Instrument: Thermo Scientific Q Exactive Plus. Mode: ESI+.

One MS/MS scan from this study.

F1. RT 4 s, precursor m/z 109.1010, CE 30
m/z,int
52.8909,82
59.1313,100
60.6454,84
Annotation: Tentative composition C8H13+. This ion alone may not settle the call. Some main peaks are unassigned, so the spectrum may be mixed.
